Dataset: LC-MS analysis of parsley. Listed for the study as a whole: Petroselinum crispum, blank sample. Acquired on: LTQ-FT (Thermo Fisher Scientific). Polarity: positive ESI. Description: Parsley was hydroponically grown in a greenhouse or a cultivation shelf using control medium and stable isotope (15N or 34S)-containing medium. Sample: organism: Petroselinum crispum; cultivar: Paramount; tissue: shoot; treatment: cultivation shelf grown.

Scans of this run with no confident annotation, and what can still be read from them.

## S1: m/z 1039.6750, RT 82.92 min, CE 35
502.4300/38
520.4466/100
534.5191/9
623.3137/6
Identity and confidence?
Best ion formula, uncertain: C52H101N2O14P2+. This ion alone may not settle the call. Some main peaks are unassigned, so the spectrum may be mixed.

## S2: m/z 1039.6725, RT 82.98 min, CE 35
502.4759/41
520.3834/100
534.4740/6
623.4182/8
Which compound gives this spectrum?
Best ion formula, uncertain: C52H101N2O14P2+. This ion alone may not settle the call. Some main peaks are unassigned, so the spectrum may be mixed.

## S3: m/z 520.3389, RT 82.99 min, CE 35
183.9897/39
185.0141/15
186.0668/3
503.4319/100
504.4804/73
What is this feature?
Best ion formula, uncertain: C26H51NO7P+. This scan alone may not settle the call. Some main peaks are unassigned, so the spectrum may be mixed.

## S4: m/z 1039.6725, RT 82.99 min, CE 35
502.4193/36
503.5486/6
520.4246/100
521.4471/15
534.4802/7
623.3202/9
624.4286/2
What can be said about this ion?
Best ion formula, uncertain: C52H101N2O14P2+. This ion alone may not settle the call. Some main peaks are unassigned, so the spectrum may be mixed.

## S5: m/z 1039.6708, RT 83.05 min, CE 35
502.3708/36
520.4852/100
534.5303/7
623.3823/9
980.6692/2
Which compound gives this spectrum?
Best ion formula, uncertain: C52H101N2O14P2+. This ion alone may not settle the call. Some main peaks are unassigned, so the spectrum may be mixed.

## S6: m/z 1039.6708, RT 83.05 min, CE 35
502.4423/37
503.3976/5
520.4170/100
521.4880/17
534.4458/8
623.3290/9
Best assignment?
Best ion formula, uncertain: C52H101N2O14P2+. This ion alone may not settle the call. Some main peaks are unassigned, so the spectrum may be mixed.

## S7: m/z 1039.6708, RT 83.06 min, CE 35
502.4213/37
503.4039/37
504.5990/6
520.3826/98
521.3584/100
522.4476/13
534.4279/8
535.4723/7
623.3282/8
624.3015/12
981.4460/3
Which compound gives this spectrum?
Best ion formula, uncertain: C52H101N2O14P2+. This ion alone may not settle the call. Some main peaks are unassigned, so the spectrum may be mixed.

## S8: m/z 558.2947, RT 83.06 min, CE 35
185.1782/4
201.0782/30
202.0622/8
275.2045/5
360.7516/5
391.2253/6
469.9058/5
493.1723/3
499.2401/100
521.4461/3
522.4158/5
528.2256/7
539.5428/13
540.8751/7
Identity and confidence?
Best ion formula, uncertain: C26H50KNO7P+. This ion alone may not settle the call. Some main peaks are unassigned, so the spectrum may be mixed.

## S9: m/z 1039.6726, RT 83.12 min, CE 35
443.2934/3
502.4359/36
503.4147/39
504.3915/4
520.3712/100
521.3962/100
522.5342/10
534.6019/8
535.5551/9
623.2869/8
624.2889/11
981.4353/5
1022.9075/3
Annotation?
Best ion formula, uncertain: C52H101N2O14P2+. This ion alone may not settle the call. Some main peaks are unassigned, so the spectrum may be mixed.

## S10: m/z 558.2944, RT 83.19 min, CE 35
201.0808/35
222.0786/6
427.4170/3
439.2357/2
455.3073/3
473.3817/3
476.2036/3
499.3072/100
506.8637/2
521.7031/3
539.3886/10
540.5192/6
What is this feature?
Best ion formula, uncertain: C26H50KNO7P+. This ion alone may not settle the call.

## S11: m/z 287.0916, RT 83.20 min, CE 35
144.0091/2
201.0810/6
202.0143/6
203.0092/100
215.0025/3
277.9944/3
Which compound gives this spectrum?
Composition C16H15O5+; not identified further. This scan alone may not settle the call. Some main peaks are unassigned, so the spectrum may be mixed.

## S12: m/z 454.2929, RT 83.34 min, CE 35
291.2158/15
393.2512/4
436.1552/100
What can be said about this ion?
Best ion formula, uncertain: C21H45NO7P+. Some main peaks are unassigned, so the spectrum may be mixed.

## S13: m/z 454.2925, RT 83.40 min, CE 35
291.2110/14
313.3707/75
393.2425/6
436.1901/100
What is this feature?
Best ion formula, uncertain: C21H45NO7P+. This scan alone may not settle the call. Some main peaks are unassigned, so the spectrum may be mixed.

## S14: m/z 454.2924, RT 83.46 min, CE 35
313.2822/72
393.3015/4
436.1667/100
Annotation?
Best ion formula, uncertain: C21H45NO7P+. This scan alone may not settle the call. Some main peaks are unassigned, so the spectrum may be mixed.

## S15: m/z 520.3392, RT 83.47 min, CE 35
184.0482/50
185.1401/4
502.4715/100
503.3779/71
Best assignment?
Best ion formula, uncertain: C26H51NO7P+. This scan alone may not settle the call. Some main peaks are unassigned, so the spectrum may be mixed.

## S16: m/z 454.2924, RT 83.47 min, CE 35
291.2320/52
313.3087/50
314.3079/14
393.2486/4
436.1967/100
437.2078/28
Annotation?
Best ion formula, uncertain: C21H45NO7P+. This scan alone may not settle the call. Some main peaks are unassigned, so the spectrum may be mixed.

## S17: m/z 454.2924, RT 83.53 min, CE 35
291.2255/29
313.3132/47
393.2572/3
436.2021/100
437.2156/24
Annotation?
Best ion formula, uncertain: C21H45NO7P+. This scan alone may not settle the call. Some main peaks are unassigned, so the spectrum may be mixed.

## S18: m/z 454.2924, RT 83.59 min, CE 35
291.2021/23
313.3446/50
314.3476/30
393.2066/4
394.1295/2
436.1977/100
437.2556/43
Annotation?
Best ion formula, uncertain: C21H45NO7P+. This scan alone may not settle the call. Some main peaks are unassigned, so the spectrum may be mixed.

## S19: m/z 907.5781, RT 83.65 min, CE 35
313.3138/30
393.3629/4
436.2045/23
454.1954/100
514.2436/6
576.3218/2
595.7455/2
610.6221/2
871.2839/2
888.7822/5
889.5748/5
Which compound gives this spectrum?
A weak lead: LPE 16:0, C21H44NO7P, [2M+H]+. This ion alone may not settle the call. Confidence 0.67.
Peak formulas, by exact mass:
454.1954 = C15H38NO10P2+
514.2436 = C21H41NO11P+

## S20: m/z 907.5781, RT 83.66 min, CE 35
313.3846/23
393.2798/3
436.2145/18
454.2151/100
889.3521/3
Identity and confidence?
A weak lead: LPE 16:0, C21H44NO7P, [2M+H]+. This ion alone may not settle the call. Confidence 0.67.

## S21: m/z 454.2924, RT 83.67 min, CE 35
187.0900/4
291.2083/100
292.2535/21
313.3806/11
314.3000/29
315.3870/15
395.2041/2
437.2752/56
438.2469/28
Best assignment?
Best ion formula, uncertain: C21H45NO7P+.

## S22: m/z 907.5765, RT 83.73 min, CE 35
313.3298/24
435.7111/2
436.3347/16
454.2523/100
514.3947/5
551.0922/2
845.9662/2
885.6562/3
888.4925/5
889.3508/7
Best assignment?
Best ion formula, uncertain: C42H89N2O14P2+. This ion alone may not settle the call.

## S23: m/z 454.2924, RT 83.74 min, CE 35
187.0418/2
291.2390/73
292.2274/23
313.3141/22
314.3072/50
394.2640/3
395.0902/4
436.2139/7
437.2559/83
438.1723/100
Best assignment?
Best ion formula, uncertain: C21H45NO7P+. This scan alone may not settle the call.

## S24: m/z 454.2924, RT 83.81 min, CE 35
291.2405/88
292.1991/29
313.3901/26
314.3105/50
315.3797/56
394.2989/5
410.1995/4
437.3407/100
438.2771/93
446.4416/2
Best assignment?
Best ion formula, uncertain: C21H45NO7P+. This scan alone may not settle the call.

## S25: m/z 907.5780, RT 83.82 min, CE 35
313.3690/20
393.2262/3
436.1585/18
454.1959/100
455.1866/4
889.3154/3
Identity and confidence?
A weak lead: LPE 16:0, C21H44NO7P, [2M+H]+. This ion alone may not settle the call. Confidence 0.67.
Peak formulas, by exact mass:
454.1959 = C15H38NO10P2+

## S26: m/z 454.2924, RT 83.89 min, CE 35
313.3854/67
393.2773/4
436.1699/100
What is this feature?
Best ion formula, uncertain: C21H45NO7P+. Some main peaks are unassigned, so the spectrum may be mixed.

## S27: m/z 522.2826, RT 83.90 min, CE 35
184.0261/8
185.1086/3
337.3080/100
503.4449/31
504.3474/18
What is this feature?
Best ion formula, uncertain: C24H45NO9P+. This scan alone may not settle the call.

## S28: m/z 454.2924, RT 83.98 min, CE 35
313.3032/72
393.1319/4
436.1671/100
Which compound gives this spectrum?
Best ion formula, uncertain: C21H45NO7P+. Some main peaks are unassigned, so the spectrum may be mixed.

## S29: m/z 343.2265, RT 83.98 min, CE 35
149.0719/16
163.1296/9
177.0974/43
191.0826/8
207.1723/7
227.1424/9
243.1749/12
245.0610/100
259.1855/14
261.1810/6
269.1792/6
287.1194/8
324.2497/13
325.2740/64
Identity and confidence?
Best ion formula, uncertain: C22H31O3+. Some main peaks are unassigned, so the spectrum may be mixed.
